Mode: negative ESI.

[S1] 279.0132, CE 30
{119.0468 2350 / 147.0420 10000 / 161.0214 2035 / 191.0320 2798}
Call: Composition C12H7O8-; not identified further. This scan alone may not settle the call. Much of the strong signal is not assigned to this ion.

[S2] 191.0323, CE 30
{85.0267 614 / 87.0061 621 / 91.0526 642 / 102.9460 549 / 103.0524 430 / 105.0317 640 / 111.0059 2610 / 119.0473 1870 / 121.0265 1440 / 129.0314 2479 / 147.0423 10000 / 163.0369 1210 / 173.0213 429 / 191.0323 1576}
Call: Neutral losses: CO to 163.0369, CO2 to 147.0423. No confident formula. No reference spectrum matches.

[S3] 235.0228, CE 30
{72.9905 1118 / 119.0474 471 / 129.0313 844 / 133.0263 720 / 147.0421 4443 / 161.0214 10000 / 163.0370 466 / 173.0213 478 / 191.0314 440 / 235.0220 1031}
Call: Neutral losses: C2H2O3 to 161.0214. Formula candidates: C5H8N4O5P- 0.25. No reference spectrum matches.

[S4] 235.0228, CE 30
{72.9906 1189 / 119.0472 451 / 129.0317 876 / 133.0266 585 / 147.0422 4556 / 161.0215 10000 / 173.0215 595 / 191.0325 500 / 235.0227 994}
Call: Neutral losses: C2H2O3 to 161.0215. Formula candidates: C5H8N4O5P- 0.27. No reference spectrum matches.

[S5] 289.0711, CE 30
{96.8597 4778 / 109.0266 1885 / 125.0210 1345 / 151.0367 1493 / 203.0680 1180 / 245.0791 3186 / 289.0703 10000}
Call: Ion formula probably C15H13O6-. Possibly formed in the source.

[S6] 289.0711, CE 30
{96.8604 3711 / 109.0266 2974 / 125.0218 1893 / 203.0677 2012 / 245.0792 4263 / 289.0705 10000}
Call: Ion formula probably C15H13O6-. Possibly formed in the source.

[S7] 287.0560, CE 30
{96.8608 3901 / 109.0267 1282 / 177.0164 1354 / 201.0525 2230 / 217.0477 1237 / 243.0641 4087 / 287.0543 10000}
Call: Likely formula C15H12O6 ([M-H]-, ion C15H11O6-). Confidence 0.84.
Assigned peaks: 177.0164: C9H5O4-; 201.0525: C12H9O3- (loss of C3H2O3); 217.0477: C12H9O4- (loss of C3H2O2); 243.0641: C14H11O4- (loss of CO2); 287.0543: C15H11O6- (precursor)

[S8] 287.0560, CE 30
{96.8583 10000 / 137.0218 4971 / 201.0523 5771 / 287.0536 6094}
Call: Ion formula probably C15H11O6-. This scan alone may not settle the call. Much of the strong signal is not assigned to this ion.

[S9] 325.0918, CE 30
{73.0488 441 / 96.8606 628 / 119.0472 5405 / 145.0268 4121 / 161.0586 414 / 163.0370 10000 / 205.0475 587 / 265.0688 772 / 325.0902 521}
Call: Neutral losses: C6H10O5 to 163.0370, C6H12O6 to 145.0268. No confident formula. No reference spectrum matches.

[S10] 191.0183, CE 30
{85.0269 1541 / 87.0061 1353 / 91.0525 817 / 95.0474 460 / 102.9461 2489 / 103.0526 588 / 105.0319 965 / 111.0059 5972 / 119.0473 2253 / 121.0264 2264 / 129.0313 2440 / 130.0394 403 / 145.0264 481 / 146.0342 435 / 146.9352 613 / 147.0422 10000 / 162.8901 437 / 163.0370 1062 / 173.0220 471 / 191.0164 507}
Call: Composition C6H7O7-; not identified further. Much of the strong signal is not assigned to this ion.

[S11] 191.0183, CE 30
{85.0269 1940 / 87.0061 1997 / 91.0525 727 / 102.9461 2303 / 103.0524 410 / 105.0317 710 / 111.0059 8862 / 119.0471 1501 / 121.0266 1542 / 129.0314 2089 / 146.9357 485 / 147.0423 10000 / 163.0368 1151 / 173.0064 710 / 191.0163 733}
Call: Composition C6H7O7-; not identified further. Much of the strong signal is not assigned to this ion.

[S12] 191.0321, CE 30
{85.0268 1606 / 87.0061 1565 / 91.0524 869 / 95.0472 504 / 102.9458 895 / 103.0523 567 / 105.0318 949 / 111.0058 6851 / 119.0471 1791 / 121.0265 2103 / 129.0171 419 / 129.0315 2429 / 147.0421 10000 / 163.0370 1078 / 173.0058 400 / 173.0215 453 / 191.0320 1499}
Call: Neutral losses: CO to 163.0370, CO2 to 147.0421. No confident formula. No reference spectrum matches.

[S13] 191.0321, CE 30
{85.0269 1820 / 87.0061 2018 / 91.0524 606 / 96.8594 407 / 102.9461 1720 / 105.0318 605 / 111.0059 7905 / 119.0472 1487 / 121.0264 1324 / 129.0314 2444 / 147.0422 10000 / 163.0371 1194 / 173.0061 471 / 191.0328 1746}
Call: Neutral losses: CO to 163.0371, CO2 to 147.0422. No confident formula. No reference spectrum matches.

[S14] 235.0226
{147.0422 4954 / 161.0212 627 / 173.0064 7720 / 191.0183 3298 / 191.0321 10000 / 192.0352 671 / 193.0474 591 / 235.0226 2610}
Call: Neutral losses: CO2 to 191.0321. Formula candidates: C5H8N4O5P- 0.16. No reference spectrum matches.

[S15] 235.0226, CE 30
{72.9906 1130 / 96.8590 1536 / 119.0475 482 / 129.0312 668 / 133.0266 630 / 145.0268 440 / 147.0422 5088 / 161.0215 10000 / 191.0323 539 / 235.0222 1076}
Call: Neutral losses: C2H2O3 to 161.0215. Formula candidates: C5H8N4O5P- 0.14. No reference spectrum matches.

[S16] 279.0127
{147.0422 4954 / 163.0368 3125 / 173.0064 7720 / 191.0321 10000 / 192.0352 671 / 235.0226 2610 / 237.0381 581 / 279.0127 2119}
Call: Neutral losses: CO2 to 235.0226. Formula candidates: C6H8N4O7P- 0.53. Top candidate: [M-H]- of C6H9N4O7P. Assuming C6H8N4O7P-: peaks explained: 235.0226 C5H8N4O5P-, 191.0321 C4H8N4O3P-. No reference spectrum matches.
